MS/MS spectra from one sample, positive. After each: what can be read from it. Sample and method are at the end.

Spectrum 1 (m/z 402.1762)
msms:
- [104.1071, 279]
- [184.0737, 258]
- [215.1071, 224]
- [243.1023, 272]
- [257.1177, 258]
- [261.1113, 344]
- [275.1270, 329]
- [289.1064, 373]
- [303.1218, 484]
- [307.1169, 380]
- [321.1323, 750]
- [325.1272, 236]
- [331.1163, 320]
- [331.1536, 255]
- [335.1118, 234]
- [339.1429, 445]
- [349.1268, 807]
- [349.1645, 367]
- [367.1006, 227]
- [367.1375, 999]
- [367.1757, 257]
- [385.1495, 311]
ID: Ion formula C18H28NO9+; adduct and structure open. tR 4.5 min.

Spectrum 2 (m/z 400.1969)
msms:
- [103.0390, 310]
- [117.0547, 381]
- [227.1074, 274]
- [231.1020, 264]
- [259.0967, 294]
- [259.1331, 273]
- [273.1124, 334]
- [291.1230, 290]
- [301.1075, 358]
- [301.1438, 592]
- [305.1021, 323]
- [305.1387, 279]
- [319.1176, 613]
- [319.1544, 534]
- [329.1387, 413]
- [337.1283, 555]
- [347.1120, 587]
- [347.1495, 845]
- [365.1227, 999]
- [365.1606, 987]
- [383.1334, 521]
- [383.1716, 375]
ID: Likely formula C19H26O8 ([M+NH4]+, ion C19H30NO8+). tR 4.6 min.
Peak formulas, by exact mass: m/z 103.0390 C4H7O3+ | m/z 117.0547 C5H9O3+ | m/z 259.1331 C16H19O3+ | m/z 273.1124 C16H17O4+ | m/z 291.1230 C16H19O5+ | m/z 301.1075 C17H17O5+ (loss of C2H13NO3) | m/z 301.1438 C18H21O4+ (loss of CH9NO4) | m/z 305.1021 C16H17O6+ (loss of C3H13NO2) | m/z 305.1387 C17H21O5+ (loss of C2H9NO3) | m/z 319.1176 C17H19O6+ (loss of C2H11NO2) | m/z 319.1544 C18H23O5+ (loss of CH7NO3) | m/z 329.1387 C19H21O5+ (loss of H9NO3) | m/z 337.1283 C17H21O7+ (loss of C2H9NO) | m/z 347.1495 C19H23O6+ (loss of 2 H2O + NH3) | m/z 365.1606 C19H25O7+ (loss of H2O + NH3)

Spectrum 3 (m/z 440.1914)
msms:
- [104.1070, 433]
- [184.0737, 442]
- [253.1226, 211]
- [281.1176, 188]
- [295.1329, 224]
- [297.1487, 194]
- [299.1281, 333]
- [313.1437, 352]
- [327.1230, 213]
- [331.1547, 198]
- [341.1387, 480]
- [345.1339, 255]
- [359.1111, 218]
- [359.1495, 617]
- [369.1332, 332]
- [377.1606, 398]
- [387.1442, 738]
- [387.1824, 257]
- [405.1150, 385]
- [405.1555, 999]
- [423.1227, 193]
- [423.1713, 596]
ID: Mass differences fit H2O + NH3 to 405.1555. By mass alone: 104.1070 C5H14NO+. Often a marker: 104.1070 (choline); isomers are possible. Formula candidates: C21H30NO9+ 0.49. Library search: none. tR 4.6 min.

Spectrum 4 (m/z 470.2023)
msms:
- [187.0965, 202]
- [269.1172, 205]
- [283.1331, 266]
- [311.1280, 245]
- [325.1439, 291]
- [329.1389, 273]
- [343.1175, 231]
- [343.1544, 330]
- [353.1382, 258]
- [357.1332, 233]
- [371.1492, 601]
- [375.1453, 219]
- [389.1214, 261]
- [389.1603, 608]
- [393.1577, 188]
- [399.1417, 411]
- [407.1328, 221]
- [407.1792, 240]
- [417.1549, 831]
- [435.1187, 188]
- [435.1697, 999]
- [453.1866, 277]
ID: Ion formula C22H32NO10+; adduct and structure open. tR 4.6 min.
Peak formulas, by exact mass: m/z 187.0965 C9H15O4+ | m/z 311.1280 C19H19O4+ | m/z 325.1439 C20H21O4+ | m/z 329.1389 C19H21O5+ | m/z 343.1175 C19H19O6+ | m/z 343.1544 C20H23O5+ | m/z 353.1382 C21H21O5+ | m/z 357.1332 C20H21O6+ | m/z 371.1492 C21H23O6+ (loss of CH9NO4) | m/z 389.1603 C21H25O7+ (loss of CH7NO3) | m/z 407.1328 C20H23O9+ (loss of C2H9NO) | m/z 407.1792 C17H29NO10+• | m/z 417.1549 C22H25O8+ (loss of 2 H2O + NH3)

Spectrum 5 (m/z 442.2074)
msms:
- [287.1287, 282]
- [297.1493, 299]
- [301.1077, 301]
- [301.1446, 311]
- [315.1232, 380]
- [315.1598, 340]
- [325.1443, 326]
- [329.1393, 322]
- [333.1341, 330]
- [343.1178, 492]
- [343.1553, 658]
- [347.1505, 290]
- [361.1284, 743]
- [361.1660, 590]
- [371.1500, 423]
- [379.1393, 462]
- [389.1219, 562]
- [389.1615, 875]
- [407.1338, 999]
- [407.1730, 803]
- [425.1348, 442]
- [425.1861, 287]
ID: Likely formula C21H28O9 ([M+NH4]+, ion C21H32NO9+). tR 4.7 min.
Peak formulas, by exact mass: m/z 297.1493 C19H21O3+ | m/z 301.1446 C18H21O4+ | m/z 315.1232 C18H19O5+ | m/z 315.1598 C19H23O4+ | m/z 325.1443 C20H21O4+ | m/z 329.1393 C19H21O5+ | m/z 333.1341 C18H21O6+ | m/z 343.1178 C19H19O6+ (loss of C2H13NO3) | m/z 361.1284 C19H21O7+ (loss of C2H11NO2) | m/z 371.1500 C21H23O6+ (loss of H9NO3) | m/z 379.1393 C19H23O8+ (loss of C2H9NO)

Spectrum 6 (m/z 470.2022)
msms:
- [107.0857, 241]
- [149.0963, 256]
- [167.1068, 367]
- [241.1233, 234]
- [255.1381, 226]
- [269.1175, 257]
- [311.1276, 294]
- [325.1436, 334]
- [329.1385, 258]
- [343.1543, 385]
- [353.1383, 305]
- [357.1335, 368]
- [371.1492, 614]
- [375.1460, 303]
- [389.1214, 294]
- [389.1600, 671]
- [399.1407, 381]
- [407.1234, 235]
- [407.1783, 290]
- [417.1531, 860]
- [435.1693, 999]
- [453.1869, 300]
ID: Ion formula C22H32NO10+; adduct and structure open. tR 4.7 min.
Peak formulas, by exact mass: m/z 107.0857 C8H11+ | m/z 149.0963 C10H13O+ | m/z 167.1068 C10H15O2+ | m/z 241.1233 C16H17O2+ | m/z 255.1381 C17H19O2+ | m/z 311.1276 C19H19O4+ | m/z 325.1436 C20H21O4+ | m/z 329.1385 C19H21O5+ | m/z 343.1543 C20H23O5+ | m/z 353.1383 C21H21O5+ | m/z 357.1335 C20H21O6+ | m/z 371.1492 C21H23O6+ (loss of CH9NO4) | m/z 389.1600 C21H25O7+ (loss of CH7NO3) | m/z 407.1783 C17H29NO10+•

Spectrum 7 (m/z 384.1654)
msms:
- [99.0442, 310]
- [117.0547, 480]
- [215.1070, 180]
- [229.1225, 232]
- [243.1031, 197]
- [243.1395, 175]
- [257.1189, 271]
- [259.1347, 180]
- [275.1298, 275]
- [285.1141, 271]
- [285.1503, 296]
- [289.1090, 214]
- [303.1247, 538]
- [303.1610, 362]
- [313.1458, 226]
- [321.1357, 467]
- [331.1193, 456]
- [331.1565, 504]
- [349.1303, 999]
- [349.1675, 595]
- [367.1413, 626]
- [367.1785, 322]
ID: Ion formula C18H26NO8+; adduct and structure open. This scan alone may not settle the call. tR 4.8 min.

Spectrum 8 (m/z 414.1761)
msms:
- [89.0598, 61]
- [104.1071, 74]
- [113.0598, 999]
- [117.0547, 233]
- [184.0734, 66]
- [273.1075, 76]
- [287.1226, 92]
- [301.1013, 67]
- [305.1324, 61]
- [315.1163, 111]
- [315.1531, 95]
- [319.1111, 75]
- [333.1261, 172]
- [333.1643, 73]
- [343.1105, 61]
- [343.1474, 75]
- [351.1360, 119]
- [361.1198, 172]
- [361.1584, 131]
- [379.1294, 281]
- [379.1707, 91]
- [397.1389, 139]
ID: Tentative composition C19H28NO9+. This scan alone may not settle the call. tR 4.8 min.
Peak formulas, by exact mass: m/z 89.0598 C4H9O2+ | m/z 113.0598 C6H9O2+ | m/z 117.0547 C5H9O3+

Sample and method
Source given for the study: Ocean Environmental Samples
Instrument: Q Exactive
Sample: method: Q Exactive
Project: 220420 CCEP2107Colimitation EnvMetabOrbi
Tags: Ocean
